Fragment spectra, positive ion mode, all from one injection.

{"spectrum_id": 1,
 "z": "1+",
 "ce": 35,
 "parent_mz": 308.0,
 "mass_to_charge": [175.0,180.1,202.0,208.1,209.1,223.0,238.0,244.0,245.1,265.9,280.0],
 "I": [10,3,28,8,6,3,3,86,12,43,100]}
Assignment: Reads as inorganic or metal-containing ion. This scan alone may not settle the call. Estimated probability 0.78. Elutes at 1.6 min.

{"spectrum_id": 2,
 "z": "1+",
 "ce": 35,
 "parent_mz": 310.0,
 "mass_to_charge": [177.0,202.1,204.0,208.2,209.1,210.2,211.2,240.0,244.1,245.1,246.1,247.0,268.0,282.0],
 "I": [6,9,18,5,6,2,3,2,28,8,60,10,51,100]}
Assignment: Reads as inorganic or metal-containing ion. This scan alone may not settle the call. Estimated probability 0.78. Elutes at 1.6 min.

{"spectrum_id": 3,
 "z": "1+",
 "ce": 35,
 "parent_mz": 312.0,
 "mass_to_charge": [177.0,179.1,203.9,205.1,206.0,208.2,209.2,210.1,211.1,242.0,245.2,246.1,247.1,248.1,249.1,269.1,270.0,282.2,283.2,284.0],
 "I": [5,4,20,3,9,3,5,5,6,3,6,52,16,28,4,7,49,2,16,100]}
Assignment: Reads as inorganic or metal-containing ion. This scan alone may not settle the call. Estimated probability 0.78. Elutes at 1.6 min.

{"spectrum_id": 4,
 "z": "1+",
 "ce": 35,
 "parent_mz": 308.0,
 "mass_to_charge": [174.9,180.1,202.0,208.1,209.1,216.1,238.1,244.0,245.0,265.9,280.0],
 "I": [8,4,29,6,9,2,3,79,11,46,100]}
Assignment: Reads as inorganic or metal-containing ion. This scan alone may not settle the call. Estimated probability 0.78. Elutes at 1.7 min.

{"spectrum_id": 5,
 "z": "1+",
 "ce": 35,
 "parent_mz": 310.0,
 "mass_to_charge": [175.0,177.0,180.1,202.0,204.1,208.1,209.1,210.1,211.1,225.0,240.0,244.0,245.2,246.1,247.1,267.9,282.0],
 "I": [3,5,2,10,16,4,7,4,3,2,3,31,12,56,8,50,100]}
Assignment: Reads as inorganic or metal-containing ion. This scan alone may not settle the call. Estimated probability 0.78. Elutes at 1.7 min.

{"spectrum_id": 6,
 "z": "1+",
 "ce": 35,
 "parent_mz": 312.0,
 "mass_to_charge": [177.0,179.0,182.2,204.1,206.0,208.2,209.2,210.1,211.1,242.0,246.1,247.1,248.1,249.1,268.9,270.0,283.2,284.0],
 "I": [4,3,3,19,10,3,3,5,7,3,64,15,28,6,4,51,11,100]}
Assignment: Reads as inorganic or metal-containing ion. This scan alone may not settle the call. Estimated probability 0.78. Elutes at 1.7 min.

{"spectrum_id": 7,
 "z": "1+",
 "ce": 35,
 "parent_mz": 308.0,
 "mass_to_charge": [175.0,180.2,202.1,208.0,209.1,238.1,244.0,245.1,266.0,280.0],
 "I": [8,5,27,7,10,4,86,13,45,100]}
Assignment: Reads as inorganic or metal-containing ion. This scan alone may not settle the call. Estimated probability 0.78. Elutes at 1.7 min.

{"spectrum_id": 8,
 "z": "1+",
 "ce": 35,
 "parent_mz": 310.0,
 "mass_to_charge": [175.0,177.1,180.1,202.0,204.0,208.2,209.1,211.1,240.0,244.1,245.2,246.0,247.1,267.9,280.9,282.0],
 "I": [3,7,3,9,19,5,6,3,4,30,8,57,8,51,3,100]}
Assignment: Reads as inorganic or metal-containing ion. This scan alone may not settle the call. Estimated probability 0.78. Elutes at 1.7 min.

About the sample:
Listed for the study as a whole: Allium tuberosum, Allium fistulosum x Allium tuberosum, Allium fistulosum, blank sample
MS platform: LTQ-FT (Thermo Fisher Scientific)
Sample: tissue: leaf; cultivar: Nakamidori; organism: Allium fistulosum x Allium tuberosum
Title: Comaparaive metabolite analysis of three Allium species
